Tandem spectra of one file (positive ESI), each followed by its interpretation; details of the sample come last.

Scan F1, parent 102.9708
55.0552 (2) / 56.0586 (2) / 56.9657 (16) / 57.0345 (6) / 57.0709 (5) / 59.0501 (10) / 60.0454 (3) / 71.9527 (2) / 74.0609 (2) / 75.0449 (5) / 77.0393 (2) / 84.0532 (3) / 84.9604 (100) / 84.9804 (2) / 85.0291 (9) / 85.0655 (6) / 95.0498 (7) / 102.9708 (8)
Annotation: Mass differences fit H2O to 84.9604, CH2O2 to 56.9657. No formula scored well. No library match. RT = 423 s

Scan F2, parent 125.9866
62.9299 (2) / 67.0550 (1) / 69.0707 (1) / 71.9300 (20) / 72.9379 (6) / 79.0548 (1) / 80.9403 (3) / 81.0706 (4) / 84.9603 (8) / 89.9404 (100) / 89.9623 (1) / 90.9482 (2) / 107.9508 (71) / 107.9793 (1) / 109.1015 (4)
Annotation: Reads as inorganic or metal-containing ion. RT = 423 s

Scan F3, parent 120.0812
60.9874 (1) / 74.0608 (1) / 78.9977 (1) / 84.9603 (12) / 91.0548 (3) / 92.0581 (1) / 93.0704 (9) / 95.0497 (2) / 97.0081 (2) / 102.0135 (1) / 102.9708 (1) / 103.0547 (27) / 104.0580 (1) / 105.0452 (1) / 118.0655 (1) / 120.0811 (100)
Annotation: Composition C8H10N+; not identified further. This scan alone may not settle the call. RT = 423 s.
Annotated peaks: 91.0548 C7H7+ (CH3N lost); 93.0704 C7H9+ (HCN lost); 103.0547 C8H7+ (NH3 lost); 120.0811 precursor

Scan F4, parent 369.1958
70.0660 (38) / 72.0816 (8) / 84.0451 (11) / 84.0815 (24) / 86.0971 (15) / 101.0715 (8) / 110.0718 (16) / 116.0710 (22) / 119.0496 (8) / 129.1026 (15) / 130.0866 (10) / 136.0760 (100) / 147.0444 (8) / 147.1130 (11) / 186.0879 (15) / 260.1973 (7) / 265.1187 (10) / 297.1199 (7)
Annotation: Fragments with one fitting formula: 147.1130 C6H15N2O2+, 116.0710 C5H10NO2+, 101.0715 C4H9N2O+, 86.0971 C5H12N+, 84.0815 C5H10N+, 84.0451 C4H6NO+, 72.0816 C4H10N+, 70.0660 C4H8N+. Formula candidates: C17H29N4O3S+ 0.17. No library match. RT = 424 s

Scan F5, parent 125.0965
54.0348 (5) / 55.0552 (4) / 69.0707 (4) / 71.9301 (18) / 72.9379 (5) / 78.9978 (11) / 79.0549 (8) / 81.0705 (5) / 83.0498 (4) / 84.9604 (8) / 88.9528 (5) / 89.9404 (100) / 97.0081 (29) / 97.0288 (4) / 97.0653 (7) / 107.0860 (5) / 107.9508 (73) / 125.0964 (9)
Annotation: Ion formula probably C8H13O+. Another ion of the same compound would help confirm this. Some main peaks are unassigned, so the spectrum may be mixed. RT = 424 s

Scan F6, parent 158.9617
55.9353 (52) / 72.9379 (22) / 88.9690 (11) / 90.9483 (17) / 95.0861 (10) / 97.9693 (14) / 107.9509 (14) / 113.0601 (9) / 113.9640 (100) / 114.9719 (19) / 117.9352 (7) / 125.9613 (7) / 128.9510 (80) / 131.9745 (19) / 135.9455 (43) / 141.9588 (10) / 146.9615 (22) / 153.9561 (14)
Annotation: Reads as inorganic or metal-containing ion. RT = 424 s

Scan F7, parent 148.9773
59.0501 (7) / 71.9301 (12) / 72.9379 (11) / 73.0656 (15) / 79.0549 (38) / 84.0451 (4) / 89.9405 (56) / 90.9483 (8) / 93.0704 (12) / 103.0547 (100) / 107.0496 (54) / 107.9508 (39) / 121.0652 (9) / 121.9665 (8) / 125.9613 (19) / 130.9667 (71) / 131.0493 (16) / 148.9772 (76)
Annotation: Probably not a sample metabolite as such: iron adduct ion, FeC2H7NO3+. RT = 424 s

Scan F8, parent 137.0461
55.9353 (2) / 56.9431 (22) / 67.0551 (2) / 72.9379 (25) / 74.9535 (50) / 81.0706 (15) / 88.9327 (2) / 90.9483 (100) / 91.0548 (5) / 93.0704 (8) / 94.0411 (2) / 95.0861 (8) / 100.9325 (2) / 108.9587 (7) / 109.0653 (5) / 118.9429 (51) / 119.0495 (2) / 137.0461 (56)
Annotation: Ion formula probably C5H5N4O+. Some main peaks are unassigned, so the spectrum may be mixed. RT = 425 s

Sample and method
Species: Mus musculus
MS platform: Q-Exactive
Study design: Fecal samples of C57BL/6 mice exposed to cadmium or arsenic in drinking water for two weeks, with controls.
Medium: drinking water
Time: 2 weeks exposure
Material: feces
Strain: C57BL/6
Method: nanoLC Q-Exactive positive DDA
Project: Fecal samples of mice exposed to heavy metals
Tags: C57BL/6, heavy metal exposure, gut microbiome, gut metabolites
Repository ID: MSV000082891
